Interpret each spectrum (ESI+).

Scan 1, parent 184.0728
98.9835 9999 H4O4P+ loss of C5H11N
125.0000 6005 C2H6O4P+ loss of C3H9N
91.0548 4580
119.0486 4309
136.0751 3110
95.0505 2202
184.0727 1125 C5H15NO4P+ (precursor)
86.1012 1042
107.0483 910
123.0457 827
92.0554 807
120.0545 788
125.0559 768
116.9928 626
96.0536 612
127.0052 553
122.0943 548
77.0401 533
117.0592 518
96.9942 509
99.0232 494
105.1411 475
What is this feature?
Composition C5H15NO4P+; not identified further. This scan alone may not settle the call. Confidence 0.97. RT = 0.3 min

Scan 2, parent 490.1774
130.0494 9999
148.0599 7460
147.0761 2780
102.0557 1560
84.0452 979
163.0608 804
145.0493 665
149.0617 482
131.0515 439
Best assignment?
Likely magnesium adduct ion: MgC17H30N4O11+. Confidence 0.56. RT = 0.4 min

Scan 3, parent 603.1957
441.1449 9999
603.1957 8725 C24H35N4O12S+ (precursor)
204.0429 6049
321.1039 5371
279.0925 5009
318.0646 2270
442.1422 1744 C22H24N3O5S+ loss of C2H11NO7
353.0876 1428 C16H17O9+
435.1299 1361
443.1497 1333
186.0346 1225
200.0423 1203 C7H8N2O5+•
279.0363 1158 C10H7N4O6+
238.1089 1141
124.0846 1050
108.0441 1016 C6H6NO+
261.0301 1011
280.0941 931
264.0669 898 C4H14N3O10+
321.0488 881
297.0538 813
362.1021 773
Best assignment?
Tentatively Cc1cc(C)nc(NS(=O)(=O)c2ccc(NC3OC(CO)C(OC4OC(CO)C(O)C(O)C4O)C(O)C3O)cc2)n1 or a related isomer (C24H34N4O12S, [M+H]+). Confidence 0.58. RT = 0.9 min.
Chance of each structure for C24H34N4O12S [M+H]+: Cc1cc(C)nc(NS(=O)(=O)c2ccc(NC3OC(CO)C(OC4OC(CO)C(O)C(O)C4O)C(O)C3O)cc2)n1 (0.58); none of these (0.42)

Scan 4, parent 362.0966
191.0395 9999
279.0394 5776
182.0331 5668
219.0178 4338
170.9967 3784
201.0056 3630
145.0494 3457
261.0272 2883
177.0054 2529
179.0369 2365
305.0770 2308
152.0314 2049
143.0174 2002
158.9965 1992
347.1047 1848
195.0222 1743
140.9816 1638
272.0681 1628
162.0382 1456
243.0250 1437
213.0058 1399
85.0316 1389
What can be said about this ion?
Mass differences fit C6H12O6 to 182.0331. RT = 0.9 min

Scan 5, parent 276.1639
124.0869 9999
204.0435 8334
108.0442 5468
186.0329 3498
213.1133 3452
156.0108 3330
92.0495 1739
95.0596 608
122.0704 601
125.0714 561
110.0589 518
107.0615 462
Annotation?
Fragments with one fitting formula: 95.0596 C5H7N2+. RT = 2.6 min

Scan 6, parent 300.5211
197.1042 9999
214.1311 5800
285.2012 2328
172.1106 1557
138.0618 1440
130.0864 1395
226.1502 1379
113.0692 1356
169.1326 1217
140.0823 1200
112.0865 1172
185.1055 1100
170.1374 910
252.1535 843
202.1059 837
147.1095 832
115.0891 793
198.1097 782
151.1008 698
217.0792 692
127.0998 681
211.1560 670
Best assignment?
No confident match or formula. RT = 2.9 min

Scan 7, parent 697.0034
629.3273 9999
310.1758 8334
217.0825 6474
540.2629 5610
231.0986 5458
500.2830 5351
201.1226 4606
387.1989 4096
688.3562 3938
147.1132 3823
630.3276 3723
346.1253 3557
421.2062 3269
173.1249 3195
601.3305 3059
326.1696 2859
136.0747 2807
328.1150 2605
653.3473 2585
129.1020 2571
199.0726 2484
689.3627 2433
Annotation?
Fragments with one fitting formula: 147.1132 C6H15N2O2+, 129.1020 C6H13N2O+. RT = 3.2 min

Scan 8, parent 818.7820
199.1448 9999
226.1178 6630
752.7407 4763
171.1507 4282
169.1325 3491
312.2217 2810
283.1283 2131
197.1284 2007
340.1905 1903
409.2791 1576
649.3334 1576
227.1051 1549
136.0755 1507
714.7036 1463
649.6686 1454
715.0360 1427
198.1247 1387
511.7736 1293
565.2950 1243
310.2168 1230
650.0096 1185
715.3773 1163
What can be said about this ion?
Fragments with one fitting formula: 136.0755 C8H10NO+. Often a marker: 136.0755 (tyrosine immonium); isomers are possible. RT = 3.8 min

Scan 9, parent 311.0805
156.0762 9999 C6H10N3O2+ loss of C6H5NO2S
108.0443 3994 C6H6NO+
156.0112 2490 C6H6NO2S+ loss of C6H9N3O2
154.0613 1429 C6H8N3O2+ loss of C6H7NO2S
311.0818 1266 C12H15N4O4S+ (precursor)
245.1029 1242 C12H13N4O2+ loss of H2O2S
173.0573 1171 C9H7N3O+•
92.0504 1046 C6H6N+
218.0240 804
230.0789 752
155.0690 725
157.0787 688
141.0521 643
127.0487 516
What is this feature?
[M+H]+ of C12H14N4O4S, probably Sulfadimethoxine, COc1cc(NS(=O)(=O)c2ccc(N)cc2)nc(OC)n1. Class: Benzene and substituted derivatives. Confidence 0.78. RT = 3.9 min.
Chance of each structure for C12H14N4O4S [M+H]+: Sulfadimethoxine, COc1cc(NS(=O)(=O)c2ccc(N)cc2)nc(OC)n1 (0.78); sulphamoprine, COc1cc(OC)nc(NS(=O)(=O)c2ccc(N)cc2)n1 (0.09); Sulfadoxine, COc1ncnc(NS(=O)(=O)c2ccc(N)cc2)c1OC (0.05); none of these (0.08)

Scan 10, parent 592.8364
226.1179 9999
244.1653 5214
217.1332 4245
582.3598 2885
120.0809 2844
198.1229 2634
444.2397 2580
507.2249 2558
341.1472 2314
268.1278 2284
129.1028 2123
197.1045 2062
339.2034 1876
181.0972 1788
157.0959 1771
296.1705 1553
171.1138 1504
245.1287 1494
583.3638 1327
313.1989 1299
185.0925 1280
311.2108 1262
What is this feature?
Fragments with one fitting formula: 129.1028 C6H13N2O+, 120.0809 C8H10N+. Often a marker: 120.0809 (phenylalanine immonium); isomers are possible. RT = 4.0 min

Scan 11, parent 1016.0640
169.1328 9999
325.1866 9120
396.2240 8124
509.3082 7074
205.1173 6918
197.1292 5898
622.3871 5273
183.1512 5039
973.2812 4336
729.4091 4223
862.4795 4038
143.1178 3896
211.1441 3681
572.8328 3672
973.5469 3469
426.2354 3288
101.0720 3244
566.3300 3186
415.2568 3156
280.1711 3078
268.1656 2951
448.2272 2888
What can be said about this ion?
Fragments with one fitting formula: 143.1178 C7H15N2O+. RT = 4.6 min

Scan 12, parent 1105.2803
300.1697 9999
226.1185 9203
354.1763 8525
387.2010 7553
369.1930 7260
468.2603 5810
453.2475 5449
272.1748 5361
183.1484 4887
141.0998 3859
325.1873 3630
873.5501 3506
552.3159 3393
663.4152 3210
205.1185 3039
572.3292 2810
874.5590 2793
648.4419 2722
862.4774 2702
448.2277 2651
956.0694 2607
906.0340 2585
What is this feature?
Unknown. RT = 4.6 min

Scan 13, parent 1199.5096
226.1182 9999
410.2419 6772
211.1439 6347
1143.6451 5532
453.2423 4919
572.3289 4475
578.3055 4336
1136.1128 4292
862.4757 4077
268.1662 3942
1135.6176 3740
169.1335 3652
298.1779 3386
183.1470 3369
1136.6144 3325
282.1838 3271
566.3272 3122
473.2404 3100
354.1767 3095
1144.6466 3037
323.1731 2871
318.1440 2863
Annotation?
Fragments with one fitting formula: 169.1335 C9H17N2O+. RT = 4.7 min

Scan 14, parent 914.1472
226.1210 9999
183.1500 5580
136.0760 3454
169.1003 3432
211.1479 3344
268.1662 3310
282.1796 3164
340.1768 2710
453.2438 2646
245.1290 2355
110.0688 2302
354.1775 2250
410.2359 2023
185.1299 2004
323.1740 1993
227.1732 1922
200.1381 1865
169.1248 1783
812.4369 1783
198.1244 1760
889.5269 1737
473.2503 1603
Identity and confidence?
Fragments with one fitting formula: 169.1003 C13H13+, 136.0760 C8H10NO+. Often a marker: 136.0760 (tyrosine immonium); isomers are possible. RT = 4.8 min

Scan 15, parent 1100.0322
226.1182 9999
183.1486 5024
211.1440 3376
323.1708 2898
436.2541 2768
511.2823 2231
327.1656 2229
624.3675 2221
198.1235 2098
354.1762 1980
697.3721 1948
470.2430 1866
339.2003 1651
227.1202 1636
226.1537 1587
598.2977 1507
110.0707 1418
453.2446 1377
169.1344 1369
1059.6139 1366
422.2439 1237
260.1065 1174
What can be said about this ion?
Fragments with one fitting formula: 110.0707 C5H8N3+. RT = 5.0 min

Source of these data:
Source: Homo sapiens
Mass spectrometer: maXis
Study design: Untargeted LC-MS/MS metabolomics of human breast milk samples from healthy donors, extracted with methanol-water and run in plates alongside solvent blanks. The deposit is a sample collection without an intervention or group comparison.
Extract: methanol-water (4:1)
Clinical group: healthy
Material: breast milk
Method: positive ESI, C18 RP-UPLC, maXis Impact, 5 uL injection
